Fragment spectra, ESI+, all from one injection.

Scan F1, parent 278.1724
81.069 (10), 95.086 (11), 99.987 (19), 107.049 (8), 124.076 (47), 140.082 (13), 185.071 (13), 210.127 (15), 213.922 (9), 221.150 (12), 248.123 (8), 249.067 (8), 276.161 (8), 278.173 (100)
Low-mass fragments fit 124.076 C7H10NO+. It comes off at 18.2 min.

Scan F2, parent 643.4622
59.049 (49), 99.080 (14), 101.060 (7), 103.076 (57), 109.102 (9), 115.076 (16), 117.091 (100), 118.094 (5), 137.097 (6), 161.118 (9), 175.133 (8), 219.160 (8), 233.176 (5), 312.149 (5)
Peaks explained: 117.091 C6H13O2+, 115.076 C6H11O2+, 103.076 C5H11O2+, 59.049 C3H7O+. Ion C32H67O12+, likely [M+H]+ of C32H66O12; structure open. (p = 0.78). It comes off at 18.1 min.

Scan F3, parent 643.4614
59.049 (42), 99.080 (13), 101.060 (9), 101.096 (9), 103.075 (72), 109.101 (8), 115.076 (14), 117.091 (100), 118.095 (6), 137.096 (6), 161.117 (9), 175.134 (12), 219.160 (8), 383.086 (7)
Assigned ions: 117.091 C6H13O2+, 103.075 C5H11O2+, 59.049 C3H7O+. Ion C32H67O12+, likely [M+H]+ of C32H66O12; structure open. (p = 0.78). It comes off at 18.2 min.

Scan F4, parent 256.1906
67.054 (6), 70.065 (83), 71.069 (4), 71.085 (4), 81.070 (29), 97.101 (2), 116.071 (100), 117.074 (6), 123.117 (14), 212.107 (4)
Main product ions: 123.117 C9H15+, 116.071 C5H10NO2+, 81.070 C6H9+, 70.065 C4H8N+. Ion C14H26NO3+, likely [M+H]+ of C14H25NO3; structure open. Likely class: Carboxylic acids and derivatives. (p = 0.89). It comes off at 18.1 min.

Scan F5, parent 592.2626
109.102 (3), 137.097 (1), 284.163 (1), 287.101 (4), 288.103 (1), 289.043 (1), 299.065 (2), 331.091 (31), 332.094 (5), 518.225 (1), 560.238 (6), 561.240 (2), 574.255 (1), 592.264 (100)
Mass differences fit CH4O to 560.238. Low-mass fragments fit 109.102 C8H13+. It comes off at 18.0 min.

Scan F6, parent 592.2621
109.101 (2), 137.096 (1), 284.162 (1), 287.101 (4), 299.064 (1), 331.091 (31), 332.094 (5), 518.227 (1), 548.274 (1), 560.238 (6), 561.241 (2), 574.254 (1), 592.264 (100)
Mass differences fit CH4O to 560.238. Low-mass fragments fit 109.101 C8H13+. It comes off at 18.0 min.

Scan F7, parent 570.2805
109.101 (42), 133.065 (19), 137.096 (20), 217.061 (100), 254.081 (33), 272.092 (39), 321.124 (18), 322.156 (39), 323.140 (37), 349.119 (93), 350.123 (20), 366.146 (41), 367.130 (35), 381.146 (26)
Formula candidates: C30H40N3O8+ 0.18. Low-mass fragments fit 137.096 C9H13O+, 109.101 C8H13+. It comes off at 18.0 min.

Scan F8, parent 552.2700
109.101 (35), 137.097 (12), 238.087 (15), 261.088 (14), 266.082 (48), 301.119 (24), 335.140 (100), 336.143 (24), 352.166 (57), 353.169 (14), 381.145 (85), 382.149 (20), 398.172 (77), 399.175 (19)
Peaks explained: 398.172 C21H24N3O5+, 381.145 C21H21N2O5+, 352.166 C20H22N3O3+, 335.140 C20H19N2O3+. Ion C30H38N3O7+, likely [M+H]+ of C30H37N3O7; structure open. (p = 0.85). It comes off at 17.8 min.

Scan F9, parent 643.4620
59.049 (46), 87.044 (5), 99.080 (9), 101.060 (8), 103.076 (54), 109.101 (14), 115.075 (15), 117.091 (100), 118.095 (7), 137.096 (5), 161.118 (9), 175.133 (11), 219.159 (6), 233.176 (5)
Ion C32H67O12+, likely [M+H]+ of C32H66O12; structure open. (p = 0.78). It comes off at 18.1 min.

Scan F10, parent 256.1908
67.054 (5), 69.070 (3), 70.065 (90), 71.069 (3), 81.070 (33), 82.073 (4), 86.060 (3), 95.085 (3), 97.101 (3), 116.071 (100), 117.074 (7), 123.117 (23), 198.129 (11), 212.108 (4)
Assigned ions: 123.117 C9H15+, 116.071 C5H10NO2+, 81.070 C6H9+, 70.065 C4H8N+. Ion C14H26NO3+, likely [M+H]+ of C14H25NO3; structure open. (p = 0.88). It comes off at 17.9 min.

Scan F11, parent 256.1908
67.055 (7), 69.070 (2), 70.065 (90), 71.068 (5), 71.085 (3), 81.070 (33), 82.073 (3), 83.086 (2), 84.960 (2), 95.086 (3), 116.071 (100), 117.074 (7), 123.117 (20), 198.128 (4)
Fragment formulas: 116.071 C5H10NO2+, 70.065 C4H8N+. Ion C14H26NO3+, likely [M+H]+ of C14H25NO3; structure open. Likely class: Carboxylic acids and derivatives. (p = 0.88). It comes off at 17.9 min.

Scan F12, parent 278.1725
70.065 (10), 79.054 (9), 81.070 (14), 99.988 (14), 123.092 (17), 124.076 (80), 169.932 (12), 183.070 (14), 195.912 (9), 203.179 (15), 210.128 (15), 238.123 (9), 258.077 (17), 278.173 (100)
Low-mass fragments fit 124.076 C7H10NO+, 81.070 C6H9+, 70.065 C4H8N+. It comes off at 18.2 min.

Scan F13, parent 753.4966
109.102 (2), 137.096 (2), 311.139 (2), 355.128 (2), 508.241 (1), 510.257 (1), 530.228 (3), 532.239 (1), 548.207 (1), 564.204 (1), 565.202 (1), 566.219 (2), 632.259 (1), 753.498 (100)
Low-mass fragments fit 137.096 C9H13O+, 109.102 C8H13+. It comes off at 17.6 min.

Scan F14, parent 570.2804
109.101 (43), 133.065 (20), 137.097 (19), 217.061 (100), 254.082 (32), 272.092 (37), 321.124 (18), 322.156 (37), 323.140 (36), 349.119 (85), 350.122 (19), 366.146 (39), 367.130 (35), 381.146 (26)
Formula candidates: C30H40N3O8+ 0.42. Low-mass fragments fit 137.097 C9H13O+, 109.101 C8H13+. It comes off at 18.0 min.

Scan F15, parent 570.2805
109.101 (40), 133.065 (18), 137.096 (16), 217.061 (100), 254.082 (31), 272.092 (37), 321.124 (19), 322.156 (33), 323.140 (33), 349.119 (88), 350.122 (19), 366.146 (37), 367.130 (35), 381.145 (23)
Formula candidates: C30H40N3O8+ 0.35; C26H46NNaO9P+ 0.31. Low-mass fragments fit 137.096 C9H13O+, 109.101 C8H13+. It comes off at 18.0 min.

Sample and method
Organism or sample type: Streptomyces
Instrument: maXis
Preparation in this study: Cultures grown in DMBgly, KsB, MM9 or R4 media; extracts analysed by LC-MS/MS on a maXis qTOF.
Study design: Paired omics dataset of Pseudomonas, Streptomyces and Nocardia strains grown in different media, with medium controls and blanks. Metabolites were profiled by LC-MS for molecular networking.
Medium: R4
Strain: SW4
Study: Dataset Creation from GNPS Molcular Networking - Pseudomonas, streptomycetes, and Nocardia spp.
Tags: paired omics, Pseudomonas, Nocardia, Streptomycetes
